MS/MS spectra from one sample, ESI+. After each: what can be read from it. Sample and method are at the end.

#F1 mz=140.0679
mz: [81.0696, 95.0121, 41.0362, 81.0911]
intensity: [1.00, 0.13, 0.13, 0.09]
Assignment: Tentative composition C5H11NNaO2+. A better scan would help confirm this. Some main peaks are unassigned, so the spectrum may be mixed. RT = 6.4 min

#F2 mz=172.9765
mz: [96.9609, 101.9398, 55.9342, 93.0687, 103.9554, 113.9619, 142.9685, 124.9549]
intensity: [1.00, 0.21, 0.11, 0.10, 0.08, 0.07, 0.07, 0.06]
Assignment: Reads as inorganic or metal-containing ion. RT = 6.4 min

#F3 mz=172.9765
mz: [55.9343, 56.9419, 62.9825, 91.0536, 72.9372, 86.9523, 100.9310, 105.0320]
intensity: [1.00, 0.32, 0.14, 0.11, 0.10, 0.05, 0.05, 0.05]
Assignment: Reads as inorganic or metal-containing ion. RT = 6.3 min

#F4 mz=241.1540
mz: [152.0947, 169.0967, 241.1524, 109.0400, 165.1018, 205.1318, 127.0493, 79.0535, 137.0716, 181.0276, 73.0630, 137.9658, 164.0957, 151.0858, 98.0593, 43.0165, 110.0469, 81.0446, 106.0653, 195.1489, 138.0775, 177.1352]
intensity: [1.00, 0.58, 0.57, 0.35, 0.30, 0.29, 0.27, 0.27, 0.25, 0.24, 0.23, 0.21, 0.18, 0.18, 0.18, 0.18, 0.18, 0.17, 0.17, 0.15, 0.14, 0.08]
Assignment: Neutral losses: 2 H2O to 205.1318, CH2O2 to 195.1489. Formula candidates: C12H21N2O3+ (63% of fragment height). If right, neutral C12H20N2O3, [M+H]+. Assuming C12H21N2O3+: assigned ions: 195.1489 C11H19N2O+, 169.0967 C8H13N2O2+, 165.1018 C9H13N2O+, 151.0858 C8H11N2O+, 137.0716 C7H9N2O+, 127.0493 C5H7N2O2+, 109.0400 C5H5N2O+, 106.0653 C7H8N+, 98.0593 C5H8NO+, 81.0446 C4H5N2+, 79.0535 C6H7+. RT = 6.4 min

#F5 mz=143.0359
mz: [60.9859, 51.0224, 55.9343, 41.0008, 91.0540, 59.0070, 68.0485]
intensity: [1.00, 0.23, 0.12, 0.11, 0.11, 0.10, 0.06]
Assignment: By mass alone: 68.0485 C4H6N+, 51.0224 C4H3+. RT = 6.4 min

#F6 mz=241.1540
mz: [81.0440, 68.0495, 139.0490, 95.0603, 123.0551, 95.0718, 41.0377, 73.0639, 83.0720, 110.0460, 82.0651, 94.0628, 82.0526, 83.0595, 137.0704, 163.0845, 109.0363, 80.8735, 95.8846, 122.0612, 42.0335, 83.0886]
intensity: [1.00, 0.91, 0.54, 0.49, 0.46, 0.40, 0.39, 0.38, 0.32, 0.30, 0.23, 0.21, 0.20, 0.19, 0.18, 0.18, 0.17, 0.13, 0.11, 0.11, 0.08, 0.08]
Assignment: C12H21N2O3+; most likely C12H20N2O3 as [M+H]+. No structure assigned. RT = 6.4 min.
Peaks: 139.0490 C6H7N2O2+; 137.0704 C7H9N2O+; 123.0551 C6H7N2O+; 95.0603 C5H7N2+; 83.0595 C4H7N2+; 82.0651 C5H8N+; 81.0440 C4H5N2+; 73.0639 C4H9O+; 68.0495 C4H6N+; 42.0335 C2H4N+; 41.0377 C3H5+
Chance of each structure for C12H20N2O3 [M+H]+: Neohydroxyaspergillic Acid, CC(C)Cc1ncc(C(O)C(C)C)n(O)c1=O (0.38); methyl 1-methyl-5-(pentoxymethyl)pyrazole-4-carboxylate, CCCCCOCc1c(C(=O)OC)cnn1C (0.06); CC(C)Cc1ncc(C(O)C(C)C)[n+]([O-])c1O (0.04); other (0.52)

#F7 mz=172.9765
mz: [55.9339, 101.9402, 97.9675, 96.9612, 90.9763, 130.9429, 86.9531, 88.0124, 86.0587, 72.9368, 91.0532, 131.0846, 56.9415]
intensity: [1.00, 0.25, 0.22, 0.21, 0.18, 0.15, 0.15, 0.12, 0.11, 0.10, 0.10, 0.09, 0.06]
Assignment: Reads as inorganic or metal-containing ion. RT = 6.3 min

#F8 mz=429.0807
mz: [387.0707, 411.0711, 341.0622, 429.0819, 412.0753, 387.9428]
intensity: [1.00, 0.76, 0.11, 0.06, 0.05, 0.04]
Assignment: Tentative composition C21H17O10+. A better scan would help confirm this. RT = 6.4 min.
Peaks: 429.0819 C21H17O10+ precursor; 411.0711 C21H15O9+ (H2O lost); 387.0707 C19H15O9+ (C2H2O lost)

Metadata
Organism: Aspergillus section Flavi
Acquired on: Agilent Quadrupole Time-of-Flight LC/MS
This injection: time: 7 days; medium: Czapek yeast agar (CYA); extract: isopropanol:ethyl acetate (1:3) with 1% formic acid; material: agar culture plugs
Project: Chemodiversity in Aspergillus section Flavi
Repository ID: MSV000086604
